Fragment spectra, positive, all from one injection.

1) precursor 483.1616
110.060 270 C6H8NO+
118.086 371 C5H12NO2+
138.055 999 C7H8NO2+
166.050 562 C8H8NO3+
196.061 401 C9H10NO4+
224.056 198 C10H10NO5+
230.081 271 C13H12NO3+
238.071 355 C11H12NO5+
258.076 659 C14H12NO4+
290.102 428 C15H16NO5+
Call: Best ion formula, uncertain: C21H27N2O11+. It comes off at 104 s.

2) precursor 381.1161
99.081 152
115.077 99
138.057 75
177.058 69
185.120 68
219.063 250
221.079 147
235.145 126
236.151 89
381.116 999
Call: C16H22NaO9+; most likely C16H22O9 as [M+Na]+. No structure assigned. It comes off at 105 s.

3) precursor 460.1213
85.029 61 C4H5O2+
119.108 45
140.068 110 C5H11NNaO2+
192.039 248 C8H9NaO4+•
193.047 106 C8H10NaO4+
224.056 316 C10H10NO5+
225.062 45 C10H11NO5+•
269.038 44
298.061 57
460.122 999 C20H23NNaO10+ precursor
Call: C20H23NNaO10+; most likely C20H23NO10 as [M+Na]+. No structure assigned. This ion alone may not settle the call. It comes off at 108 s.

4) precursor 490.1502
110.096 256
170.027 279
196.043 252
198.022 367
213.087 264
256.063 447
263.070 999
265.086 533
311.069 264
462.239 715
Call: Probably not a sample metabolite as such: calcium adduct ion, CaC15H34N2O11S+. It comes off at 110 s.

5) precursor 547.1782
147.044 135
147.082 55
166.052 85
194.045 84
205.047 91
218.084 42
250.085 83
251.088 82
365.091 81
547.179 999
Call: Ion formula C25H32NaO12+; adduct and structure open. This scan alone may not settle the call. It comes off at 126 s.

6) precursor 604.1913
95.013 249 C5H3O2+
97.029 263 C5H5O2+
109.029 447 C6H5O2+
113.023 926 C5H5O3+
127.039 557 C6H7O3+
239.055 999 C11H11O6+
254.033 231
272.044 210
349.132 276
380.097 244 C17H18NO9+
Call: Best ion formula, uncertain: C25H34NO16+. It comes off at 128 s.

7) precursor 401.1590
89.060 999 C4H9O2+
107.049 201 C7H7O+
133.086 790 C6H13O3+
166.050 284
167.070 825 C9H11O3+
315.086 187 C17H15O6+ (C5H10O lost)
330.110 219 C18H18O6+•
351.122 206 C21H19O5+ (CH6O2 lost)
383.150 734 C22H23O6+ (H2O lost)
384.152 235
Call: Ion formula C22H25O7+; adduct and structure open. It comes off at 129 s.
Possible structures (probability): syringaresinol, COc1cc(C2OCC3C(c4cc(OC)c(O)c(OC)c4)OCC23)cc(OC)c1O as [M+H-H2O]+: 0.28; COc1cc(-c2oc(-c3cc(OC)c(O)c(OC)c3)c(C)c2C)cc(OC)c1O as [M+H]+: 0.04; none of these: 0.68

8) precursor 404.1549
85.029 398 C4H5O2+
91.054 690 C7H7+
109.029 243 C6H5O2+
127.039 348 C6H7O3+
152.071 519 C8H10NO2+
182.081 763 C9H12NO3+
193.086 920 C11H13O3+
211.097 175 C11H15O4+
241.105 533
248.092 999
Call: Ion formula C17H26NO10+; adduct and structure open. Class: Organooxygen compounds. This scan alone may not settle the call. It comes off at 136 s.

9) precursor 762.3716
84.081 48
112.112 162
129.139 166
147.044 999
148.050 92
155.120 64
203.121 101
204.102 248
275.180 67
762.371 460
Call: By mass alone: 129.139 C7H17N2+, 112.112 C7H14N+. No confident formula. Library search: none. It comes off at 137 s.

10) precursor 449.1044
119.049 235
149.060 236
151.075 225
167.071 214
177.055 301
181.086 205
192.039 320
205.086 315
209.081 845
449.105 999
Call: Formula candidates: C17H25N2O8S2+ 0.24. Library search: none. It comes off at 138 s.

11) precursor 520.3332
87.044 96 C4H7O2+
89.060 999 C4H9O2+
133.086 676 C6H13O3+
134.089 54
177.112 214 C8H17O4+
257.092 47
313.081 411
314.085 64
341.077 270
503.306 81 C22H47O12+ (NH3 lost)
Call: [M+NH4]+ of C22H46O12, probably undecaethylene glycol, OCCOCCOCCOCCOCCOCCOCCOCCOCCOCCOCCO. Class: Organooxygen compounds. This scan alone may not settle the call. It comes off at 138 s.
Possible structures for C22H46O12 [M+NH4]+ (probability): undecaethylene glycol, OCCOCCOCCOCCOCCOCCOCCOCCOCCOCCOCCO: 0.70; none of these: 0.30

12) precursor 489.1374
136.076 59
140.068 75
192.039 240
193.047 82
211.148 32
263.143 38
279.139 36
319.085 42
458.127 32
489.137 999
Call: By mass alone: 136.076 C8H10NO+. Often a marker: 136.076 (tyrosine immonium); isomers are possible. No confident formula. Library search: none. It comes off at 138 s.

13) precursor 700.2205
207.069 59
209.081 74 C11H13O4+
257.092 65 C14H13N2O3+
313.081 956 C16H13N2O5+
314.084 192
341.039 50
341.077 999 C17H13N2O6+
342.081 203
359.088 614 C17H15N2O7+
360.090 135
Call: Best ion formula, uncertain: C29H38N3O17+. It comes off at 139 s.

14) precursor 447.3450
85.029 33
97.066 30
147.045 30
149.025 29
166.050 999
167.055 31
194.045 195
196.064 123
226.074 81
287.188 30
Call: Best ion formula, uncertain: C28H47O4+. This scan alone may not settle the call. Some main peaks are unassigned, so the spectrum may be mixed. It comes off at 144 s.

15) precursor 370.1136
109.065 193 C7H9O+
120.044 296 C7H6NO+
125.060 185 C7H9O2+
137.060 205 C8H9O2+
149.049 488
165.042 392 C8H7NO3+•
166.050 263 C8H8NO3+
167.070 215 C9H11O3+
193.089 264 C14H11N+•
208.061 999 C10H10NO4+
Call: C16H20NO9+; most likely C16H19NO9 as [M+H]+. No structure assigned. It comes off at 144 s.

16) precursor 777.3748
112.112 176 C7H14N+
121.028 121 C7H5O2+
129.139 154 C7H17N2+
147.044 999 C9H7O2+
148.047 88
166.050 158 C8H8NO3+
203.118 111 C12H15N2O+
204.102 303 C12H14NO2+
275.175 111 C16H23N2O2+
777.370 430 C33H54N8NaO12+ precursor
Call: C33H54N8NaO12+; most likely C33H54N8O12 as [M+Na]+. No structure assigned. This ion alone may not settle the call. It comes off at 146 s.

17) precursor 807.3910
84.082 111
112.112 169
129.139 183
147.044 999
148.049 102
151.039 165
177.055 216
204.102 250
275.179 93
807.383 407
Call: By mass alone: 129.139 C7H17N2+, 112.112 C7H14N+, 84.082 C5H10N+. No confident formula. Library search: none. It comes off at 148 s.

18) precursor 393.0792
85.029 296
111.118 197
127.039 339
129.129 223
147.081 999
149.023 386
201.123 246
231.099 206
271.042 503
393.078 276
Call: By mass alone: 127.039 C6H7O3+, 85.029 C4H5O2+. No confident formula. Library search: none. It comes off at 149 s.

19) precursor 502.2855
85.029 41 C4H5O2+
89.060 54 C4H9O2+
103.075 155 C5H11O2+
117.091 72 C6H13O2+
131.070 999 C6H11O3+
132.074 78
189.112 52 C9H17O4+
232.071 34
323.207 152 C15H31O7+
447.346 44
Call: C21H44NO12+; most likely C21H40O12 as [M+NH4]+. No structure assigned. It comes off at 151 s.

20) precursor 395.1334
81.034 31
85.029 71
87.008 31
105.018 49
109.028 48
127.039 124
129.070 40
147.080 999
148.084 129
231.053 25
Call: By mass alone: 127.039 C6H7O3+, 85.029 C4H5O2+. No confident formula. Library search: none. It comes off at 153 s.

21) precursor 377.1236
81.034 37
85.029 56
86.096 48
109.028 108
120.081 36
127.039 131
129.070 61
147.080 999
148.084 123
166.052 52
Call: By mass alone: 129.070 C10H9+, 127.039 C6H7O3+, 109.028 C6H5O2+. No confident formula. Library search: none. It comes off at 153 s.

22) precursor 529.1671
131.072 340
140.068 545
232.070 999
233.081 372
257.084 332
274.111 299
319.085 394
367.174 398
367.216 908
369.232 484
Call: No confident formula. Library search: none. It comes off at 153 s.

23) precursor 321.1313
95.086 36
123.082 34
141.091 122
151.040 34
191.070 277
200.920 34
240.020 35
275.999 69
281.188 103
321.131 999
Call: By mass alone: 141.091 C8H13O2+. No confident formula. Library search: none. It comes off at 156 s.

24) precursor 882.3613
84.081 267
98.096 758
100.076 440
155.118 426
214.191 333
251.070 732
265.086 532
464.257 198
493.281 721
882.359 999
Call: By mass alone: 155.118 C8H15N2O+, 100.076 C5H10NO+, 98.096 C6H12N+, 84.081 C5H10N+. Often a marker: 84.081 (lysine or pipecolate immonium); isomers are possible. No confident formula. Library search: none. It comes off at 157 s.

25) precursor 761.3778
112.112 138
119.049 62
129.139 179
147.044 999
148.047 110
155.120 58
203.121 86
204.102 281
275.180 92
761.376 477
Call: By mass alone: 129.139 C7H17N2+, 112.112 C7H14N+. No confident formula. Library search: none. It comes off at 157 s.

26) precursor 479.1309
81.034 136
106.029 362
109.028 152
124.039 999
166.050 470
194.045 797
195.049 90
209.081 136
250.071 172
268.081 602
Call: By mass alone: 124.039 C6H6NO2+, 109.028 C6H5O2+, 81.034 C5H5O+. No confident formula. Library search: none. It comes off at 158 s.

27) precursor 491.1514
85.029 78 C4H5O2+
127.039 102 C6H7O3+
133.101 196 C10H13+
166.050 999 C8H8NO3+
167.054 96
194.045 242 C9H8NO4+
208.061 142 C10H10NO4+
226.071 68 C10H12NO5+
265.086 72 C17H13O3+
331.081 76 C17H15O7+
Call: C19H27N2O13+; most likely C19H23NO13 as [M+NH4]+. No structure assigned. It comes off at 160 s.
Possible structures for C19H23NO13 [M+NH4]+ (probability): COc1ccc2c(c1)OC(OC1OC(COC(=O)CC(=O)O)C(O)C(O)C1O)C(=O)N2OC (in silico): 0.15; none of these: 0.85

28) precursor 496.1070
127.000 766 C3H4NaO4+
141.052 438 C5H10NaO3+
169.011 959 C5H6NaO5+
169.047 866 C6H10NaO4+
183.026 321 C6H8NaO5+
227.053 526 C8H12NaO6+
243.048 321 C8H12NaO7+
255.048 451 C9H12NaO7+
271.042 502 C9H12NaO8+
465.088 999 C18H20NNaO12+•
Call: C19H23NNaO13+; most likely C19H23NO13 as [M+Na]+. No structure assigned. This ion alone may not settle the call. It comes off at 160 s.

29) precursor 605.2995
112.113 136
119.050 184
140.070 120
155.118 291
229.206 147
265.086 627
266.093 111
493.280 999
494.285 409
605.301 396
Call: By mass alone: 155.118 C8H15N2O+. No confident formula. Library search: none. It comes off at 161 s.

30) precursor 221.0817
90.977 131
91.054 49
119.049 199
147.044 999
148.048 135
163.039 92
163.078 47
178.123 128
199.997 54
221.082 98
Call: Formula candidates: C12H13O4+ 0.49. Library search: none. It comes off at 164 s.

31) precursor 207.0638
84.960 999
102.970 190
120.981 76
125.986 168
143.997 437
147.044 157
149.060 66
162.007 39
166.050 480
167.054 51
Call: Probably not a sample metabolite as such: calcium adduct ion, CaC5H15N2O4+. It comes off at 165 s.

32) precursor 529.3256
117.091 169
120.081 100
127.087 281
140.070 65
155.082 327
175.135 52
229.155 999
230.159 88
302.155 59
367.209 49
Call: By mass alone: 155.082 C7H11N2O2+, 127.087 C6H11N2O+, 120.081 C8H10N+, 117.091 C6H13O2+. No confident formula. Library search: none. It comes off at 169 s.

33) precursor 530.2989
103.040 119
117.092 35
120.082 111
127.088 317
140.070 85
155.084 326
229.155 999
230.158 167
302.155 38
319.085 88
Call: Ion formula C27H40N5O6+; adduct and structure open. This scan alone may not settle the call. It comes off at 171 s.

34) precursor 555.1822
109.030 50
140.070 47 C7H10NO2+
151.039 153 C8H7O3+
166.050 136 C8H8NO3+
181.050 999 C9H9O4+
182.053 128
194.045 172 C9H8NO4+
199.060 81 C9H11O5+
325.093 74 C15H17O8+
343.109 47 C21H15N2O3+
Call: Best ion formula, uncertain: C24H31N2O13+. This ion alone may not settle the call. It comes off at 173 s.

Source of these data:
Sample origin: Zea mays
Acquired on: Q-Exactive
Preparation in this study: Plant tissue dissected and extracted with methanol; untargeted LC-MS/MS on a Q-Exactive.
Material: corn plant tissue
Treatment: untreated control
Extract: methanol
Dataset: Corn-Bacillus Interaction V
